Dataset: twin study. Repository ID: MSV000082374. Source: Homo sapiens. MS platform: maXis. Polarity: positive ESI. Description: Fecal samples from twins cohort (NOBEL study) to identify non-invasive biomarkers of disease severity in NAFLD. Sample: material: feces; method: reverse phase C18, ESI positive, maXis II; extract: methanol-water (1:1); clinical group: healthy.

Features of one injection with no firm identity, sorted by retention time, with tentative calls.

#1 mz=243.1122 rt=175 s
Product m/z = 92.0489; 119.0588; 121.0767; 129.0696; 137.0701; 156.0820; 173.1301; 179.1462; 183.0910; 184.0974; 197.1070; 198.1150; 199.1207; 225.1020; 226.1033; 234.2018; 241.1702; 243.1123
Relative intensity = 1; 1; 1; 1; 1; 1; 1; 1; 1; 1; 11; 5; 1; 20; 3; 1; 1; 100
label = -; -; -; C10H9+; C7H9N2O+; -; -; -; C12H11N2+; -; C13H13N2+; C13H14N2+•; -; C14H13N2O+; -; -; -; C14H15N2O2+ (precursor)
Call: Best ion formula, uncertain: C14H15N2O2+. This scan alone may not settle the call. Confidence 0.89.

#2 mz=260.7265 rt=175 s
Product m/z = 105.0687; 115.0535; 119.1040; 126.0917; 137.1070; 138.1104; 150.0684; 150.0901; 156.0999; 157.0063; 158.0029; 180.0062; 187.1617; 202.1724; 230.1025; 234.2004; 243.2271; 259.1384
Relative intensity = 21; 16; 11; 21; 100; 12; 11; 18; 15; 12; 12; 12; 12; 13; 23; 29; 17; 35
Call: Unknown.

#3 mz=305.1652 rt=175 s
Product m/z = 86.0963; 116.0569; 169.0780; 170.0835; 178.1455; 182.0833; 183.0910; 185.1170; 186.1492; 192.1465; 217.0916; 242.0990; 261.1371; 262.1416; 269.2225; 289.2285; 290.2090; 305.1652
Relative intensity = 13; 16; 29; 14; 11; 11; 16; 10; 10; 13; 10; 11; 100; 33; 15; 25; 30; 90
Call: By mass alone: 86.0963 C5H12N+.

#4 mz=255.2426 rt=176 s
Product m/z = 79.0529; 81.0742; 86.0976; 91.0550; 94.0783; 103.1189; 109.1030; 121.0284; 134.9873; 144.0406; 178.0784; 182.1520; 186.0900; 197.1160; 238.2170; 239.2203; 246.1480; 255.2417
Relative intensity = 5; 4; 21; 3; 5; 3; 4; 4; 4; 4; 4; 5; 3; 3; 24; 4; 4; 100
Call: A weak lead: FA 11:1 amide of putrescine, C15H30N2O, [M+H]+.

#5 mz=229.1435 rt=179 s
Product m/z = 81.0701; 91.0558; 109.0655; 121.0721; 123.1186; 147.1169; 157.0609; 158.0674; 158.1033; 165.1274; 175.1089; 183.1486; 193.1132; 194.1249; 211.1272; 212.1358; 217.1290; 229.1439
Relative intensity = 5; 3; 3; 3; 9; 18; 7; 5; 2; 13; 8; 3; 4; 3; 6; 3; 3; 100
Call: Best ion formula, uncertain: C12H21O4+.

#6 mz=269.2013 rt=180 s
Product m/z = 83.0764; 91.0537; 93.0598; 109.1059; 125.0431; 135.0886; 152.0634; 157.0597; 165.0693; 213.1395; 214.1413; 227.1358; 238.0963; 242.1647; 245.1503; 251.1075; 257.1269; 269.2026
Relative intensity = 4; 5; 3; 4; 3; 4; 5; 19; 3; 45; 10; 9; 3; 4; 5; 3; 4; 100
label = -; C7H7+; -; -; -; -; -; -; -; C14H17N2+; -; -; -; -; -; -; -; C18H25N2+ (precursor)
Call: Likely formula C18H24N2 ([M+H]+, ion C18H25N2+). Confidence 0.75.

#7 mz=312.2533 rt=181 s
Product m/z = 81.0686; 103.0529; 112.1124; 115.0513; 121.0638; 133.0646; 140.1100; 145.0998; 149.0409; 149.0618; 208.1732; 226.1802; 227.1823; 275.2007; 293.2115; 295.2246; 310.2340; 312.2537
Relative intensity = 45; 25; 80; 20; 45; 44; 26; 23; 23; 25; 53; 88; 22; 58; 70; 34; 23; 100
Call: Best ion formula, uncertain: C18H34NO3+. Some main peaks are unassigned, so the spectrum may be mixed.

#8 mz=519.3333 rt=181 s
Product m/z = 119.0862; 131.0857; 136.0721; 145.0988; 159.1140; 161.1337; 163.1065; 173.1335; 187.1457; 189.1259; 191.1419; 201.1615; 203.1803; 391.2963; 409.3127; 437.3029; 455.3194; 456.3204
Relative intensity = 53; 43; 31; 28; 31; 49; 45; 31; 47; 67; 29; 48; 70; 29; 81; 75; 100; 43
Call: Best ion formula, uncertain: C30H47O7+.

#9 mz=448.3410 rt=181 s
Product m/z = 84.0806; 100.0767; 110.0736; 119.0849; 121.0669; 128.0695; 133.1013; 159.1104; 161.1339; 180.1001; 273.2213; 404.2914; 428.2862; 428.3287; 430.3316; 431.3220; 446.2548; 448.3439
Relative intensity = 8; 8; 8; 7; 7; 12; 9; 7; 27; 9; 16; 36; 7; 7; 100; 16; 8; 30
label = C5H10N+; -; -; C9H11+; -; C6H10NO2+; C10H13+; -; -; -; C19H29O+; C25H40O4+•; -; -; C27H44NO3+; -; -; C27H46NO4+ (precursor)
Call: Best ion formula, uncertain: C27H46NO4+. Likely class: Steroids and steroid derivatives. Confidence 0.87.

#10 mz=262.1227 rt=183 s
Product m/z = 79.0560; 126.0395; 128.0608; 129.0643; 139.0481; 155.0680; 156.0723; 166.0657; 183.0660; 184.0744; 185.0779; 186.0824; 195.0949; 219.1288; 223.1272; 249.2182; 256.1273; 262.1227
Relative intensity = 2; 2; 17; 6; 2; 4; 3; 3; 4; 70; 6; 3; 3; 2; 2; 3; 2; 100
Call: Mass differences fit C6H6 to 184.0744. Formula candidates: C18H16NO+ 0.82. Top candidate: [M+H]+ of C18H15NO. If C18H16NO+: fragment formulas: 184.0744 C12H10NO+, 166.0657 C12H8N+.

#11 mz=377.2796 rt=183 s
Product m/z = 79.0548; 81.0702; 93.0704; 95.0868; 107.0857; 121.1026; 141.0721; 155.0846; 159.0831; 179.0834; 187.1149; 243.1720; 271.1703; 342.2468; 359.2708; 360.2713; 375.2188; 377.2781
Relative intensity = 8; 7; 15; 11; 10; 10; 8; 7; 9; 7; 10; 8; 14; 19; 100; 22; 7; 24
label = C6H7+; C6H9+; C7H9+; -; C8H11+; -; -; C12H11+; -; -; -; -; -; -; C22H35N2O2+; -; -; C22H37N2O3+ (precursor)
Call: Best ion formula, uncertain: C22H37N2O3+. Confidence 0.79.

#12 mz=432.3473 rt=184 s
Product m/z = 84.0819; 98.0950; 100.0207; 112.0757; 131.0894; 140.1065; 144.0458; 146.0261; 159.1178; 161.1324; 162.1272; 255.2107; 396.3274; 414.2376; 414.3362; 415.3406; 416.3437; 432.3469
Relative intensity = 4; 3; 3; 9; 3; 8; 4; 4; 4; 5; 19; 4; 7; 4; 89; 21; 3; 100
label = -; -; -; C6H10NO+; -; C8H14NO+; -; -; -; C12H17+; C11H16N+; C19H27+; C27H42NO+; -; C27H44NO2+; -; -; C27H46NO3+ (precursor)
Call: Tentatively CC1CNC2C(C)C3C(CC4C5CCC6CC(O)CCC6(C)C5CCC43C)OC2(O)C1 or a related isomer (C27H45NO3, [M+H]+). Likely class: Steroids and steroid derivatives. Confidence 0.50.
Possible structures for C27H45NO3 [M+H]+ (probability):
  CC1CNC2C(C)C3C(CC4C5CCC6CC(O)CCC6(C)C5CCC43C)OC2(O)C1 0.35
  CC1CNC2(CC1O)OC1CC3C4CCC5CC(O)CCC5(C)C4CCC3(C)C1C2C 0.06
  Peimine, CC1CCC2N(C1)CC1C3CC4C(CC(O)C5CC(O)CCC54C)C3CCC1C2(C)O 0.03
  other 0.56

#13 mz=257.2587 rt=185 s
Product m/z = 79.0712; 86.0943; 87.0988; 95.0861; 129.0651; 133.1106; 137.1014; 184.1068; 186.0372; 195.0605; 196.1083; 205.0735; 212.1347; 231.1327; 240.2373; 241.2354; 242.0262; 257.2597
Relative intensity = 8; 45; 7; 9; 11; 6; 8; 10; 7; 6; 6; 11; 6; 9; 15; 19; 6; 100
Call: Best ion formula, uncertain: C15H33N2O+. Some main peaks are unassigned, so the spectrum may be mixed.

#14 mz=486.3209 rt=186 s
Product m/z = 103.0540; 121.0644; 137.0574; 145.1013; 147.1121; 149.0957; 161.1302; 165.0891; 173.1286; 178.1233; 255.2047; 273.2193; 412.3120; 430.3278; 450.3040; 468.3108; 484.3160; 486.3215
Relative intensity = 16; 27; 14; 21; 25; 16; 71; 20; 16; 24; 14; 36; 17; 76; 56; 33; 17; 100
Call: Best ion formula, uncertain: C29H44NO5+.

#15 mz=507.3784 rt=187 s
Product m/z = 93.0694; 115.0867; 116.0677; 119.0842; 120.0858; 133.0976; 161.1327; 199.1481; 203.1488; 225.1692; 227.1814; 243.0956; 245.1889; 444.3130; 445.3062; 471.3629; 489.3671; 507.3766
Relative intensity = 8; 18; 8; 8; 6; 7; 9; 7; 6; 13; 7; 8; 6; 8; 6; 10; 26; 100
label = C7H9+; C5H11N2O+; -; C9H11+; -; C5H13N2O2+; C12H17+; C15H19+; -; -; -; C10H15N2O5+; C17H25O+; -; C26H41N2O4+; -; C29H49N2O4+; C29H51N2O5+ (precursor)
Call: Likely formula C29H50N2O5 ([M+H]+, ion C29H51N2O5+). Likely class: Steroids and steroid derivatives. Confidence 0.86.

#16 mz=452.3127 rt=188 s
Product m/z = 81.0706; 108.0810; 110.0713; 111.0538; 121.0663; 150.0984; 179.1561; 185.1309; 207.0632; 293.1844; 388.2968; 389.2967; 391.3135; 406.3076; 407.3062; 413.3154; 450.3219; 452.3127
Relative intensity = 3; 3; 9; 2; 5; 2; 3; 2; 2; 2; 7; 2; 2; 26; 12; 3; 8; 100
label = C6H9+; C7H10N+; -; -; -; -; -; C14H17+; -; -; C21H43NO3P+; -; -; C21H45NO4P+; -; -; -; C22H47NO6P+ (precursor)
Call: Best ion formula, uncertain: C22H47NO6P+. Confidence 0.66.

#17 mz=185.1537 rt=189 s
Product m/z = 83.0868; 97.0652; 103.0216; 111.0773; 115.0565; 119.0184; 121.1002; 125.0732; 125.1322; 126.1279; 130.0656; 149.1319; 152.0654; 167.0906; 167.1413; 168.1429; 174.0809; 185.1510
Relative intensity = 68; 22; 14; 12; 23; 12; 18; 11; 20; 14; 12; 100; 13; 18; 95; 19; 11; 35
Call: Likely formula C11H20O2 ([M+H]+, ion C11H21O2+).

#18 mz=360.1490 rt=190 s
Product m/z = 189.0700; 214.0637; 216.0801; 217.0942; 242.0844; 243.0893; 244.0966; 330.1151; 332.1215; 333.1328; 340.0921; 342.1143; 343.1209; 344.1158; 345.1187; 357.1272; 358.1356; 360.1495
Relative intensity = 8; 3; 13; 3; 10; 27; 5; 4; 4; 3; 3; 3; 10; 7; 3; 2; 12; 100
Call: Best ion formula, uncertain: C25H18N3+. This scan alone may not settle the call.

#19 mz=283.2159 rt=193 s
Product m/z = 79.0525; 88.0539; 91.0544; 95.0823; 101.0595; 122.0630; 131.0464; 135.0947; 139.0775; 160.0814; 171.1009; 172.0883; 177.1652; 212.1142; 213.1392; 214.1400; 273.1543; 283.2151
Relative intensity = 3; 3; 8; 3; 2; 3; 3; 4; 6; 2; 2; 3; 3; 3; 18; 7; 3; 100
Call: Best ion formula, uncertain: C19H27N2+. This scan alone may not settle the call.

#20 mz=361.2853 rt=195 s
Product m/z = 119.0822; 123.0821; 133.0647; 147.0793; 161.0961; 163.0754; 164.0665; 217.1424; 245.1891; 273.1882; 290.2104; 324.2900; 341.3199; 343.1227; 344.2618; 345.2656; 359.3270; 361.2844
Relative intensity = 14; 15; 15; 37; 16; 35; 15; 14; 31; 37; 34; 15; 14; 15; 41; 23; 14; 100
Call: Best ion formula, uncertain: C22H37N2O2+. This ion alone may not settle the call.

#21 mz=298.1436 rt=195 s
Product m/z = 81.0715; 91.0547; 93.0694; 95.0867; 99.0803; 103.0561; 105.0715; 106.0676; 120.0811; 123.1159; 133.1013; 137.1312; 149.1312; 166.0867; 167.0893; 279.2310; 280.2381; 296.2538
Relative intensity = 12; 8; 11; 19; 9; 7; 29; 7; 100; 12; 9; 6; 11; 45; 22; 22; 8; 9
label = -; C7H7+; C7H9+; -; C6H11O+; -; -; -; C8H10N+; C9H15+; C10H13+; -; -; C9H12NO2+; -; -; -; -
Call: Likely formula C18H19NO3 ([M+H]+, ion C18H20NO3+). Confidence 0.87.
Possible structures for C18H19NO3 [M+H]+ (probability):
  3-phenyl-2-(3-phenylpropanoylamino)propanoic acid, O=C(CCc1ccccc1)NC(Cc1ccccc1)C(=O)O 0.10
  other 0.90

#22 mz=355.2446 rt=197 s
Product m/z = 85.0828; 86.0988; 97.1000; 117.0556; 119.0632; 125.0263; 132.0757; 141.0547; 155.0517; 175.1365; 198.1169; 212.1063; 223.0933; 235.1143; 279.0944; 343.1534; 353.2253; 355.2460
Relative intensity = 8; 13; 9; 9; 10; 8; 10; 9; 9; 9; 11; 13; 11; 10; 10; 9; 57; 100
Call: By mass alone: 141.0547 C7H9O3+, 97.1000 C7H13+.

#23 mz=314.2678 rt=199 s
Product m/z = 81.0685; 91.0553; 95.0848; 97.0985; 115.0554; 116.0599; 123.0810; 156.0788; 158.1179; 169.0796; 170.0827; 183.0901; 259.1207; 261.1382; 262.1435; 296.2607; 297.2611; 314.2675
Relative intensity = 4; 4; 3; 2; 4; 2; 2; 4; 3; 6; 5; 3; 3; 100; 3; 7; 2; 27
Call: Ion formula C18H36NO3+; adduct and structure open. This scan alone may not settle the call. Some main peaks are unassigned, so the spectrum may be mixed.

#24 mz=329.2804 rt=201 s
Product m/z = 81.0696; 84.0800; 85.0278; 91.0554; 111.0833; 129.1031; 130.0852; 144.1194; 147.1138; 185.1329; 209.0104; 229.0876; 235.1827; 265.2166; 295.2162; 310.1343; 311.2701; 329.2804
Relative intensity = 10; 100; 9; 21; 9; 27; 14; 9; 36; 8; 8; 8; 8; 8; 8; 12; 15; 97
label = C6H9+; C5H10N+; C4H5O2+; -; -; -; C6H12NO2+; -; -; -; -; -; -; C17H29O2+; -; -; C18H35N2O2+; C18H37N2O3+ (precursor)
Call: Tentatively Lys-C12:0, CCCCCCCCCCCC(=O)NC(CCCCN)C(=O)O or a related isomer (C18H36N2O3, [M+H]+). Confidence 0.58.
Possible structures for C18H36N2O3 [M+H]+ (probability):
  Lauroyl Lysine, CCCCCCCCCCCC(=O)NCCCCC(N)C(=O)O 0.14
  Lys-C12:0, CCCCCCCCCCCC(=O)NC(CCCCN)C(=O)O 0.10
  other 0.76

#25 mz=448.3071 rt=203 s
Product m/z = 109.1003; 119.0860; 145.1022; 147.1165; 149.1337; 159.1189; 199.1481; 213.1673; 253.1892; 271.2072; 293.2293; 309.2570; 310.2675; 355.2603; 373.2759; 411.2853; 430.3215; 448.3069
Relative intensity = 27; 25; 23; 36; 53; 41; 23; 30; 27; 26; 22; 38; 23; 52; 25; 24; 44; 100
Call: Best ion formula, uncertain: C26H42NO5+. This scan alone may not settle the call.
